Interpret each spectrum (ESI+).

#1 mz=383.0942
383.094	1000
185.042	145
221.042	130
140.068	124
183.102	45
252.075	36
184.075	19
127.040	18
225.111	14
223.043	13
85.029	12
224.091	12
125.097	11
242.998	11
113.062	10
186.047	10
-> Likely COc1cc(C(=O)OC2OC(CO)C(O)C(O)C2O)cc(O)c1OC or a close isomer (C15H20O10, [M+Na]+). Confidence 0.83. Retention 0.9 min.
Candidates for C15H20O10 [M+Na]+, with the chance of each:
- Benzoic acid + 1O, 2MeO, O-Hex, COc1cc(C(=O)OC2OC(CO)C(O)C(O)C2O)cc(OC)c1O, p=0.11
- Glucosyringic acid, COc1cc(C(=O)O)cc(OC)c1OC1OC(CO)C(O)C(O)C1O, p=0.10
- COc1cc(C(=O)OC2OC(CO)C(O)C(O)C2O)cc(O)c1OC, p=0.06
- something else, p=0.73
Annotated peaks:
- 127.040 C6H7O3+
- 183.102 C10H15O3+ loss of C5H5NaO7
- 185.042 C6H10NaO5+ loss of C9H10O5
- 221.042 C9H10NaO5+ loss of C6H10O5
- 223.043 C5H12NaO8+ loss of C10H8O2
- 383.094 C15H20NaO10+ precursor

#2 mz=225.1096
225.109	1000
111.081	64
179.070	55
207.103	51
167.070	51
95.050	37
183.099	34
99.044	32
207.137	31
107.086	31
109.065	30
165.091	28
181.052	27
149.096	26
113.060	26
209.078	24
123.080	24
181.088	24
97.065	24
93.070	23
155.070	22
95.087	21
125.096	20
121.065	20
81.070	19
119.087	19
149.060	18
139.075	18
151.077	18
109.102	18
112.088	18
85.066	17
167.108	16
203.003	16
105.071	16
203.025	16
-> C10H18NaO4+; most likely C10H18O4 as [M+Na]+. No structure assigned. This scan alone may not settle the call. Confidence 0.70. Retention 0.9 min.
Annotated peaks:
- 81.070 C6H9+ loss of C4H9NaO4
- 93.070 C7H9+ loss of C3H9NaO4
- 95.050 C6H7O+ loss of C4H11NaO3
- 97.065 C6H9O+ loss of C4H9NaO3
- 99.044 C5H7O2+ loss of C5H11NaO2
- 107.086 C8H11+ loss of C2H7NaO4
- 109.065 C7H9O+ loss of C3H9NaO3
- 109.102 C8H13+ loss of C2H5NaO4
- 111.081 C7H11O+ loss of C3H7NaO3
- 113.060 C6H9O2+ loss of C4H9NaO2
- 121.065 C8H9O+ loss of C2H9NaO3
- 139.075 C8H11O2+ loss of C2H7NaO2
- 155.070 C8H11O3+ loss of C2H7NaO
- 165.091 C10H13O2+ loss of H5NaO2
- 183.099 C8H16NaO3+ loss of C2H2O
- 209.078 C9H14NaO4+ loss of CH4
- 225.109 C10H18NaO4+ precursor

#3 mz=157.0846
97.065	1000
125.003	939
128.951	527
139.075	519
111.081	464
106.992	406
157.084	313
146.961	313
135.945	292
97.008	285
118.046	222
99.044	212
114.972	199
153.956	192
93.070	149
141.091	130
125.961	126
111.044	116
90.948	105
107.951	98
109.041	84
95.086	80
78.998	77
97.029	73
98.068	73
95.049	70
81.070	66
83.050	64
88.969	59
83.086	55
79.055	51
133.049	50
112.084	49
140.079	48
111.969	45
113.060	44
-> Precursor loses H2O to 139.075. Low-mass fragments fit 111.081 C7H11O+, 111.044 C6H7O2+, 99.044 C5H7O2+, 97.065 C6H9O+, 97.029 C5H5O2+, 95.086 C7H11+, 95.049 C6H7O+, 93.070 C7H9+, 83.086 C6H11+, 83.050 C5H7O+, 81.070 C6H9+, 79.055 C6H7+. No confident formula. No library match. Retention 0.9 min.

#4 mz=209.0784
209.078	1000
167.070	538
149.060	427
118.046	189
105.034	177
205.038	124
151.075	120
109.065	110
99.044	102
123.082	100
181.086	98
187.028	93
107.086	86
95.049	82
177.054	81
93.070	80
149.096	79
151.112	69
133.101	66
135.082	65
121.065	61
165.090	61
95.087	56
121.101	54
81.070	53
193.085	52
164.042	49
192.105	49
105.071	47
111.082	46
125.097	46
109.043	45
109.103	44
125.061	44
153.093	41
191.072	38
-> C9H14NaO4+; most likely C9H14O4 as [M+Na]+. No structure assigned. Another ion of the same compound would help confirm this. Confidence 0.79. Retention 0.9 min.
Annotated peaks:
- 81.070 C6H9+ loss of C3H5NaO4
- 93.070 C7H9+ loss of C2H5NaO4
- 95.049 C6H7O+ loss of C3H7NaO3
- 99.044 C5H7O2+ loss of C4H7NaO2
- 105.034 C7H5O+ loss of C2H9NaO3
- 107.086 C8H11+ loss of CH3NaO4
- 109.065 C7H9O+ loss of C2H5NaO3
- 121.065 C8H9O+ loss of CH5NaO3
- 149.060 C9H9O2+ loss of H5NaO2
- 151.075 C9H11O2+ loss of H3NaO2
- 167.070 C9H11O3+ loss of H3NaO
- 209.078 C9H14NaO4+ precursor

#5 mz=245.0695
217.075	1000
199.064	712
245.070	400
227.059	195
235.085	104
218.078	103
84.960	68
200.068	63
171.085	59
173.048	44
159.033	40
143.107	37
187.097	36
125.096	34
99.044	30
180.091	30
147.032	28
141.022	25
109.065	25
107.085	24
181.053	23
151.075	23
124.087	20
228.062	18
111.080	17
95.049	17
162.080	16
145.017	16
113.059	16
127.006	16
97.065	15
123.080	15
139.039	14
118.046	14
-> Reads as metal adduct ion. Confidence 0.85. Retention 1.0 min.

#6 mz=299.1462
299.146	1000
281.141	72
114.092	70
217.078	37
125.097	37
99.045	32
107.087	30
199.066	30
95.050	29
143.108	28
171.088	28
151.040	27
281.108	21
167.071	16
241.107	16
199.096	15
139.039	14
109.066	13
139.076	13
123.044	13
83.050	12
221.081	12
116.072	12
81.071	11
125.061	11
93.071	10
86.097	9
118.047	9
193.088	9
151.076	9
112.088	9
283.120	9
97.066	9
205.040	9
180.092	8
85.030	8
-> Low-mass fragments fit 171.088 C6H11N4O2+, 114.092 C6H12NO+, 86.097 C5H12N+. No confident formula. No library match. Retention 1.0 min.

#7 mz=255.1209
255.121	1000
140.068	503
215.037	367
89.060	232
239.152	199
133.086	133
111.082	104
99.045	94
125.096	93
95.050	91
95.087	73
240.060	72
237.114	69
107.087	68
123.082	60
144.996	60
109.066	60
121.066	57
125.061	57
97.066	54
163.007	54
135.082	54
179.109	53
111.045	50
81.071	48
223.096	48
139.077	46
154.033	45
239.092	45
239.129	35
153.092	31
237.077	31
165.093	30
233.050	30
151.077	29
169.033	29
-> Low-mass fragments fit 133.086 C6H13O3+, 89.060 C4H9O2+. Possible markers: 133.086 (polyethylene glycol unit), 89.060 (polyethylene glycol unit). No confident formula. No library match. Retention 1.0 min.

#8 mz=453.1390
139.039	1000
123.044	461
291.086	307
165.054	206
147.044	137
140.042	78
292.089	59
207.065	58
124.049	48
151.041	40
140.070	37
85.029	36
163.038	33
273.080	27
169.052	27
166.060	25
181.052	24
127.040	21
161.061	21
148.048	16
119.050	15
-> [M+H]+ of C21H24O11; a weak lead is Catechin 7-O-glucopyranoside, OCC1OC(Oc2cc(O)c3c(c2)OC(c2ccc(O)c(O)c2)C(O)C3)C(O)C(O)C1O or something close to it. Likely class: Flavonoids. Confidence 0.50. Retention 1.0 min.
Candidates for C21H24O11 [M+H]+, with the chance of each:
- Catechin 7-O-glucopyranoside, OCC1OC(Oc2cc(O)c3c(c2)OC(c2ccc(O)c(O)c2)C(O)C3)C(O)C(O)C1O, p=0.50
- Catechin-5-O-glucoside, OCC1OC(Oc2cc(O)cc3c2CC(O)C(c2ccc(O)c(O)c2)O3)C(O)C(O)C1O, p=0.17
- Catechin 4'-O-glucopyranoside, OCC1OC(Oc2ccc(C3Oc4cc(O)cc(O)c4CC3O)cc2O)C(O)C(O)C1O, p=0.07
- Catechin 3'-glucoside, OCC1OC(Oc2cc(C3Oc4cc(O)cc(O)c4CC3O)ccc2O)C(O)C(O)C1O, p=0.05
- something else, p=0.21
Annotated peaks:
- 123.044 C7H7O2+
- 139.039 C7H7O3+
- 147.044 C9H7O2+
- 165.054 C9H9O3+
- 207.065 C11H11O4+
- 291.086 C15H15O6+ loss of C6H10O5

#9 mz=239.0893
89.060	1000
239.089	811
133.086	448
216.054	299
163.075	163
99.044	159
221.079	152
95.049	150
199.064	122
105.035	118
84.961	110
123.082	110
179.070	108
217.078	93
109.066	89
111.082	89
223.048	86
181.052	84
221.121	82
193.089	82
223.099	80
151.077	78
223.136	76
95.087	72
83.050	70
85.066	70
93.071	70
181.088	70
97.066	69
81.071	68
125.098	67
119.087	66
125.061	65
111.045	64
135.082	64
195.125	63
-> Best ion formula, uncertain: C10H16NaO5+. This scan alone may not settle the call. Confidence 0.80. Retention 1.0 min.
Annotated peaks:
- 89.060 C4H9O2+ loss of C6H7NaO3
- 95.049 C6H7O+ loss of C4H9NaO4
- 99.044 C5H7O2+ loss of C5H9NaO3
- 133.086 C6H13O3+ loss of C4H3NaO2
- 163.075 C10H11O2+ loss of H5NaO3
- 179.070 C10H11O3+ loss of H5NaO2
- 221.079 C10H14NaO4+ loss of H2O
- 239.089 C10H16NaO5+ precursor

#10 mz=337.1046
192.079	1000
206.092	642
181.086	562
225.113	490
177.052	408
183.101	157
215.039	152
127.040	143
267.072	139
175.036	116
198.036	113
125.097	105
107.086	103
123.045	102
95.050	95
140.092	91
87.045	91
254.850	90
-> Low-mass fragments fit 127.040 C6H7O3+, 87.045 C4H7O2+. No confident formula. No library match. Retention 1.0 min.

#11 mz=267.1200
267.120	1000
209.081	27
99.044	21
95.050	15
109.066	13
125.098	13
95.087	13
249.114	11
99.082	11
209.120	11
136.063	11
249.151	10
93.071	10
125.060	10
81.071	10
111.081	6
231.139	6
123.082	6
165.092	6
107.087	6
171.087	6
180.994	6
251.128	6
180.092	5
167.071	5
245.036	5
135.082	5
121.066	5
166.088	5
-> C12H20NaO5+; most likely C12H20O5 as [M+Na]+. No structure assigned. Retention 1.1 min.

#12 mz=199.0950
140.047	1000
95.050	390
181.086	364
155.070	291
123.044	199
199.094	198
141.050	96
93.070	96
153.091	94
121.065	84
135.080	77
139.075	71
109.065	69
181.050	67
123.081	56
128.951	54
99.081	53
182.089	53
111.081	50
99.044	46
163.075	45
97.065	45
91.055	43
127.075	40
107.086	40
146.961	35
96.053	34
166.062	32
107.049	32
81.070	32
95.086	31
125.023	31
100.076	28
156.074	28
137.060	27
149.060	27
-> Precursor loses H2O to 181.086. Low-mass fragments fit 155.070 C8H11O3+, 123.044 C7H7O2+, 121.065 C8H9O+, 111.081 C7H11O+, 109.065 C7H9O+, 99.081 C6H11O+, 95.050 C6H7O+, 93.070 C7H9+. No confident formula. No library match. Retention 1.1 min.

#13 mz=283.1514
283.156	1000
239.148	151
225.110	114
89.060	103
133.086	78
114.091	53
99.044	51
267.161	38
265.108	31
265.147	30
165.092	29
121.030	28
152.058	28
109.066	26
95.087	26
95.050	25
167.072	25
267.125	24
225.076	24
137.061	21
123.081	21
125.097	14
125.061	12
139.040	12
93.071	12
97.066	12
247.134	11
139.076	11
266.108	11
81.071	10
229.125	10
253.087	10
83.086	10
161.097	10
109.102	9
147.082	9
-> Low-mass fragments fit 133.086 C6H13O3+, 114.091 C6H12NO+, 99.044 C5H7O2+, 89.060 C4H9O2+. Possible markers: 133.086 (polyethylene glycol unit), 89.060 (polyethylene glycol unit). No confident formula. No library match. Retention 1.1 min.

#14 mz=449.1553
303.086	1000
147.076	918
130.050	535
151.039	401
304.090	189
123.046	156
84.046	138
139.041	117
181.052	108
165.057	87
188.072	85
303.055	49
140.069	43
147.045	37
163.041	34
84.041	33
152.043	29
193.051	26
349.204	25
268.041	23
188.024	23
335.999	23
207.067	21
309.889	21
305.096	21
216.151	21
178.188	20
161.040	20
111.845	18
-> C21H25N2O9+; most likely C21H24N2O9 as [M+H]+. No structure assigned. Confidence 0.87. Retention 1.1 min.
Candidates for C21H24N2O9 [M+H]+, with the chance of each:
- NC(=O)CCC(NCc1c(O)cc(O)c2c1OC(c1ccc(O)c(O)c1)C(O)C2)C(=O)O (in silico), p=0.15
- something else, p=0.85
Annotated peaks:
- 130.050 C5H8NO3+
- 147.076 C5H11N2O3+
- 151.039 C8H7O3+
- 181.052 C12H7NO+•
- 303.086 C16H15O6+ loss of C5H10N2O3

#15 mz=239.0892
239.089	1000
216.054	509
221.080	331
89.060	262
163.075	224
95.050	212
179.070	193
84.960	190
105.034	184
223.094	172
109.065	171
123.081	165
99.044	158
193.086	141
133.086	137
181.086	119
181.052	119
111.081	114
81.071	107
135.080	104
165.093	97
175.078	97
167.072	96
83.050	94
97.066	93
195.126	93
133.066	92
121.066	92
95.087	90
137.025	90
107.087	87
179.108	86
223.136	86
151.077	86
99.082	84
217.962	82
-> Precursor loses H2O to 221.080. Low-mass fragments fit 133.086 C6H13O3+, 111.081 C7H11O+, 109.065 C7H9O+, 99.044 C5H7O2+, 95.050 C6H7O+, 89.060 C4H9O2+, 81.071 C6H9+. Possible markers: 133.086 (polyethylene glycol unit), 89.060 (polyethylene glycol unit). No confident formula. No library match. Retention 1.1 min.

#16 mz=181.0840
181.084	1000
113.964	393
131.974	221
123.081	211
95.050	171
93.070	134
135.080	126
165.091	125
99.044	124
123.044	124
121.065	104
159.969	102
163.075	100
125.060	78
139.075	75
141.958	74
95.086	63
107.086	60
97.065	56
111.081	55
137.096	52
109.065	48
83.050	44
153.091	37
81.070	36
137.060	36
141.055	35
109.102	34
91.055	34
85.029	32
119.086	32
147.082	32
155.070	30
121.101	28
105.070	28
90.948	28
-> Best ion formula, uncertain: C8H14NaO3+. This spectrum alone may not be enough to confirm it. Retention 1.1 min.

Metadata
Source given for the study: drinking fountain
Mass spectrometer: Q Exactive
Preparation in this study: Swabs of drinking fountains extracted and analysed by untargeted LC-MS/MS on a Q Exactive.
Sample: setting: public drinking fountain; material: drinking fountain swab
Study: Wide MS Course Human Habitat Group 5
Accession: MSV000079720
